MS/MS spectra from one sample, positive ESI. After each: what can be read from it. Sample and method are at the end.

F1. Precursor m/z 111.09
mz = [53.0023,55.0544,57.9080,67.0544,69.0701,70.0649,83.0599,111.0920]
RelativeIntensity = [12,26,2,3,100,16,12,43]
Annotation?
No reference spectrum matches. No formula scored well. Small ions: 70.0649 C4H8N+, 69.0701 C5H9+, 55.0544 C4H7+. Retention time: 21.7 min.

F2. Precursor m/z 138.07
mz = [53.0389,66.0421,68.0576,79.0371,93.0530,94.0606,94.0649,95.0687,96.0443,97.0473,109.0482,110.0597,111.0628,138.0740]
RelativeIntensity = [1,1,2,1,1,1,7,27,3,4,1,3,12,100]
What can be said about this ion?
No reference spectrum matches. No formula scored well. Retention time: 21.7 min.

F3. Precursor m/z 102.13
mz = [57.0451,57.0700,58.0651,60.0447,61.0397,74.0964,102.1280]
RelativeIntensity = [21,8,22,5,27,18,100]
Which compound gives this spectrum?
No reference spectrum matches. No formula scored well. Retention time: 21.8 min.

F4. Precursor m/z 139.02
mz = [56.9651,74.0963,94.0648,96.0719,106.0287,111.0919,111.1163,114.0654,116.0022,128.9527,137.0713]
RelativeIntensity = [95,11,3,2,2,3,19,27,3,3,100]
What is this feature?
Reads as inorganic or metal-containing ion. This scan alone may not settle the call. Retention time: 21.8 min.

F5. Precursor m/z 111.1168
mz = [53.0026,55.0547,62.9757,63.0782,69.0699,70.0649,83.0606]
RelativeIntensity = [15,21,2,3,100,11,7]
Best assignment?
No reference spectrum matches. No formula scored well. Small ions: 69.0699 C5H9+, 55.0547 C4H7+. Retention time: 21.8 min.

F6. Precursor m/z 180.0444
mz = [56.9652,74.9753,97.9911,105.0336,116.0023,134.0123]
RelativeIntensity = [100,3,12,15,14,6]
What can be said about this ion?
Probably not a sample metabolite as such: calcium adduct ion, CaC6H10N3O+. Retention time: 21.8 min.

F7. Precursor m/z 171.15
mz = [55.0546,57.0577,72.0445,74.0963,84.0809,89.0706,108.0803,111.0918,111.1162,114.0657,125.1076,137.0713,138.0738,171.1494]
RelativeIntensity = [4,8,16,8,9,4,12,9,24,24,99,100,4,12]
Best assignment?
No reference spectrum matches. No formula scored well. Small ions: 125.1076 C7H13N2+, 111.0918 C6H11N2+, 84.0809 C5H10N+, 74.0963 C4H12N+, 72.0445 C3H6NO+. Retention time: 21.8 min.

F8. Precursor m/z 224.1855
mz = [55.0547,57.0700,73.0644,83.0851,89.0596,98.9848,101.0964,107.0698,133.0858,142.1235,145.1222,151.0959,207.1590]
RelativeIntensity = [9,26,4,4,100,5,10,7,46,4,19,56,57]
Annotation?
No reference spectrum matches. No formula scored well. Retention time: 21.9 min.

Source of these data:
Organism or sample type: Homo sapiens
MS platform: Q Exactive
Study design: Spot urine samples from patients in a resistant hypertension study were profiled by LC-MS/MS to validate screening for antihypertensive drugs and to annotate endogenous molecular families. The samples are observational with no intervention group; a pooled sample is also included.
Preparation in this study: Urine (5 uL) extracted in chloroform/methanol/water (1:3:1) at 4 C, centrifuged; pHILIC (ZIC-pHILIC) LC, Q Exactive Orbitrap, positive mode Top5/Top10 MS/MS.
Clinical group: resistant hypertension patients
Extract: chloroform/methanol/water (1:3:1)
Smoking: NonSmoker
Material: urine
Method: pHILIC, Q Exactive, positive mode MS/MS
Study: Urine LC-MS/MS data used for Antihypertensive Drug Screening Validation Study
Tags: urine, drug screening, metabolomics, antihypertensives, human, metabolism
